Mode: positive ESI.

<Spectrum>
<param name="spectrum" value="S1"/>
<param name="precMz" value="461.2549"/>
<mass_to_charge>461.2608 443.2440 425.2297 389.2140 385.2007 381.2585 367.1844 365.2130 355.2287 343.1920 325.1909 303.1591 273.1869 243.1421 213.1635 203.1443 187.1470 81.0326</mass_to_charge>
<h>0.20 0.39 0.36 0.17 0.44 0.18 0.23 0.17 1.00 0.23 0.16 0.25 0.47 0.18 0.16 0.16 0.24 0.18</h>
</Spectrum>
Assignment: Neutral losses: H2O to 443.2440. Best ion formula, uncertain: C26H37O7+. This scan alone may not settle the call. tR 4.3 min.

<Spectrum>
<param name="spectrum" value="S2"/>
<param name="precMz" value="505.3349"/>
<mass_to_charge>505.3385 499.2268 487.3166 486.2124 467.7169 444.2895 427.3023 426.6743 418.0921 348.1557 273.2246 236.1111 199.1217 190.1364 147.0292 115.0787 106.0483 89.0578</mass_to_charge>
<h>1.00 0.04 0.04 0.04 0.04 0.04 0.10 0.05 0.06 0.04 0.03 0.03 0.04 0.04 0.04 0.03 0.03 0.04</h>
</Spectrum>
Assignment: Best ion formula, uncertain: C26H49O9+. This scan alone may not settle the call. tR 4.4 min.

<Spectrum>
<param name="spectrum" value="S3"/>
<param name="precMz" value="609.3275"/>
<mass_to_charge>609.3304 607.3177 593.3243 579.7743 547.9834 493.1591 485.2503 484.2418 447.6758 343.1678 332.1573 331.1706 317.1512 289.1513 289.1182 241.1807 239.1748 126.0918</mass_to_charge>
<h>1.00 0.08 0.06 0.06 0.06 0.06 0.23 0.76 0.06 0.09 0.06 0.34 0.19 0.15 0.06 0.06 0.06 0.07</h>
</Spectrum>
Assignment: C33H45N4O7+; most likely C33H44N4O7 as [M+H]+. No structure assigned. This scan alone may not settle the call. Confidence 0.76. tR 4.4 min.

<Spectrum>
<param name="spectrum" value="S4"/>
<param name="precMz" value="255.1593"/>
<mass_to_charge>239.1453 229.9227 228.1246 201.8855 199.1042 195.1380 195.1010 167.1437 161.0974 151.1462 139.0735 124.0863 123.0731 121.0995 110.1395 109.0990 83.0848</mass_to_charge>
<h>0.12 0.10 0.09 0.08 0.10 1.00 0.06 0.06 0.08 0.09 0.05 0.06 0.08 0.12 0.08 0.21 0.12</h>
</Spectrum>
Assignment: Neutral losses: C2H4O2 to 195.1380. Best ion formula, uncertain: C14H23O4+. This scan alone may not settle the call. Confidence 0.86. tR 4.5 min.

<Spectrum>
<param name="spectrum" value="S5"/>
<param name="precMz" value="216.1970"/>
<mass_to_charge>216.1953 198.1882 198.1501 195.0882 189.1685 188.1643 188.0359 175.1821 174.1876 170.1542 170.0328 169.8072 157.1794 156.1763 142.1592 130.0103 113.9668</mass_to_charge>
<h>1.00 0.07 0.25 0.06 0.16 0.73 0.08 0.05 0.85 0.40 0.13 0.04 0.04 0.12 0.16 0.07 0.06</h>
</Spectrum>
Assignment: Neutral losses: C2H4 to 188.1643, C2H6O to 170.1542, C2H4O2 to 156.1763. Main product ions: 188.1643 C10H22NO2+, 170.1542 C10H20NO+, 142.1592 C9H20N+. Best ion formula, uncertain: C12H26NO2+. tR 4.5 min.

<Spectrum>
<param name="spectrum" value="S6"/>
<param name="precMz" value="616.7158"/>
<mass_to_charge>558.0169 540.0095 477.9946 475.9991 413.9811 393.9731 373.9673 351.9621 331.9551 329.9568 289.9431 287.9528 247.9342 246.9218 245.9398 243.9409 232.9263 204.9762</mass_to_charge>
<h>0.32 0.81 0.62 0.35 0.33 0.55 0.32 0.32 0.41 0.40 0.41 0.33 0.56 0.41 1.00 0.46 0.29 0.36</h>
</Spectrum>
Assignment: Likely inorganic or metal-containing ion. This scan alone may not settle the call. Confidence 0.78. tR 4.6 min.

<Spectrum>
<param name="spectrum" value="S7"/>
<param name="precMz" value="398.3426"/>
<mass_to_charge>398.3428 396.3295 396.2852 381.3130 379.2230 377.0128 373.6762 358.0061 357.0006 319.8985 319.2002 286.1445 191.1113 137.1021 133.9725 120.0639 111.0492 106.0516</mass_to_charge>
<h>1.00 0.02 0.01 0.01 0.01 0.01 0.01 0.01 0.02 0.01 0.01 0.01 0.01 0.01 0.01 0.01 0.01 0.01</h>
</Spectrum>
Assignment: Best ion formula, uncertain: C27H44NO+. tR 4.6 min.

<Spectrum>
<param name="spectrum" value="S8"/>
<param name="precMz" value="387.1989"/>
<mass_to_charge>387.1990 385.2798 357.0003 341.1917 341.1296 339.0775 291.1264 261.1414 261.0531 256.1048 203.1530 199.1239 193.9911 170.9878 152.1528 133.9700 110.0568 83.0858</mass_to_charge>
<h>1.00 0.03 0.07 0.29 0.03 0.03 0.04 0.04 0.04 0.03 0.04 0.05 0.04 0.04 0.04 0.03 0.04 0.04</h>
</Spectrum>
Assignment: Neutral losses: CH2O2 to 341.1917. Small ions: 83.0858 C6H11+. tR 4.6 min.

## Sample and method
Source: Homo sapiens
Acquired on: maXis
Study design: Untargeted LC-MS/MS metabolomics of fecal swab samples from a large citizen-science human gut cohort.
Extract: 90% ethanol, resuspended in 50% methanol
Clinical group: unhealthy (not otherwise specified)
Material: feces
Title: AmericanGut3K dataset
